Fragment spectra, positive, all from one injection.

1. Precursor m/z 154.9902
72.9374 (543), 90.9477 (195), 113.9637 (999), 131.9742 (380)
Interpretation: Likely inorganic or metal-containing ion. Estimated probability 0.80. tR 97 s.

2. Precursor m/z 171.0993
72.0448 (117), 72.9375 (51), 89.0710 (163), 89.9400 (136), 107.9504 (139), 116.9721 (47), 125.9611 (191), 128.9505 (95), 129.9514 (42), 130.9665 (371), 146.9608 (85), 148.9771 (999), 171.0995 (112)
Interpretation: Likely inorganic or metal-containing ion. This scan alone may not settle the call. Estimated probability 0.78. tR 100 s.

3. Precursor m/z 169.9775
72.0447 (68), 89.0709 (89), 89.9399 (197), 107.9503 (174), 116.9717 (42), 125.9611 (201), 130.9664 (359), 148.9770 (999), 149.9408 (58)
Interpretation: Likely inorganic or metal-containing ion. Estimated probability 0.80. tR 101 s.

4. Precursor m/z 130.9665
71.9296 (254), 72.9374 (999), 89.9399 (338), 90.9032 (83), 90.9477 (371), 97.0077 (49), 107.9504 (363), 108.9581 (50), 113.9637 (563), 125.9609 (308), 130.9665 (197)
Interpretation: Likely inorganic or metal-containing ion. Estimated probability 0.80. tR 103 s.

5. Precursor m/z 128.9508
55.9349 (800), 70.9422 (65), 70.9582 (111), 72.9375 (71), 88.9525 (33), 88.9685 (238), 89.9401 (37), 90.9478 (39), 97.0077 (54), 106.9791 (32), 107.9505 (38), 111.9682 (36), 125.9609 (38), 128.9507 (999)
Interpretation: Likely inorganic or metal-containing ion. Estimated probability 0.80. tR 112 s.

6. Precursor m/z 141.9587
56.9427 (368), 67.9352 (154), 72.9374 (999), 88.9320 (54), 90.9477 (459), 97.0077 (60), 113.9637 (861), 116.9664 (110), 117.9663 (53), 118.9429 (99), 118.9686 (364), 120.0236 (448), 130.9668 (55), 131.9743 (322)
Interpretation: Likely inorganic or metal-containing ion. Estimated probability 0.80. tR 113 s.

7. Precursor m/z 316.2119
102.0913 (999, C5H12NO+), 123.1169 (236, C9H15+), 132.1524 (57), 292.8508 (58), 305.1384 (58), 316.2115 (586, C16H30NO5+ (precursor))
Interpretation: Ion formula probably C16H30NO5+. Estimated probability 0.52. tR 123 s.
Chance of each structure for C16H29NO5 [M+H]+: COC(=O)CCC(=O)OCCN1C(C)(C)CC(O)CC1(C)C, p=0.16 | something else, p=0.84

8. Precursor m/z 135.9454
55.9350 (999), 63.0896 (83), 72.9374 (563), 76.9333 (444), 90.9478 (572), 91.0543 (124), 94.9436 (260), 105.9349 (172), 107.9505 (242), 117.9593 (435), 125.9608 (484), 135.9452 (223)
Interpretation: Likely inorganic or metal-containing ion. Estimated probability 0.80. tR 124 s.

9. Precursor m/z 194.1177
58.0656 (191, C3H8N+), 107.0491 (37, C7H7O+ (loss of C4H9NO)), 135.0440 (645, C8H7O2+ (loss of C3H9N)), 194.1175 (999, C11H16NO2+ (precursor))
Interpretation: [M]+ of C11H16NO2; best candidate, uncertain: (4-carboxyphenyl)methyl-trimethylazanium, C[N+](C)(C)Cc1ccc(C(=O)O)cc1. Estimated probability 0.58. tR 124 s.
Chance of each structure for C11H16NO2 [M]+: (4-carboxyphenyl)methyl-trimethylazanium, C[N+](C)(C)Cc1ccc(C(=O)O)cc1, p=0.58 | (3-carboxyphenyl)methyl-trimethylazanium, C[N+](C)(C)Cc1cccc(C(=O)O)c1, p=0.06 | something else, p=0.36

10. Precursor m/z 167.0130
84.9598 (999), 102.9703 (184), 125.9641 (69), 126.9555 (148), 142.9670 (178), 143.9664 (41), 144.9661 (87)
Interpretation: Likely inorganic or metal-containing ion. Estimated probability 0.80. tR 126 s.

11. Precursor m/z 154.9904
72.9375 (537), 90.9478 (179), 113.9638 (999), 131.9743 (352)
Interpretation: Likely inorganic or metal-containing ion. Estimated probability 0.80. tR 129 s.

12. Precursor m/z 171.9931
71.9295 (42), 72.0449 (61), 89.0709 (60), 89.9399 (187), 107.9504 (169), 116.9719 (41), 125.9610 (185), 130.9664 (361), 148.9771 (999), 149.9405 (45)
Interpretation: Likely inorganic or metal-containing ion. Estimated probability 0.80. tR 131 s.

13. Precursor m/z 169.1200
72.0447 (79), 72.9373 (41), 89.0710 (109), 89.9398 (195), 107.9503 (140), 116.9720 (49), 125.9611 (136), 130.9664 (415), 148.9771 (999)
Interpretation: Unassigned. tR 134 s.

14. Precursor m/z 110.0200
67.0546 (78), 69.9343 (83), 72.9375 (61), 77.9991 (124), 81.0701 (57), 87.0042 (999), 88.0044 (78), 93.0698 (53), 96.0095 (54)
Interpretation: Not annotated. tR 147 s.

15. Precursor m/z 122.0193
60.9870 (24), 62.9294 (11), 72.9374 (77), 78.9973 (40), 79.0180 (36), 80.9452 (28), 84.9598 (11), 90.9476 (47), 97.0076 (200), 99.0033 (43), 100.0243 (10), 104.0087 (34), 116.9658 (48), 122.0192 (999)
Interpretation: Precursor loses H2O to 104.0087. tR 152 s.

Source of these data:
Instrument: Q Exactive
Study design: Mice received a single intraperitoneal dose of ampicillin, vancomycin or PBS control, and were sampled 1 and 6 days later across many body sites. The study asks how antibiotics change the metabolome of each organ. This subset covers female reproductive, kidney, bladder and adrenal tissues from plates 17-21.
Run type: blank
Method: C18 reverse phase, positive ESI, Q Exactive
Study: ABX 3D Mouse Plates 17-21
Keywords: Antibiotics, mouse models
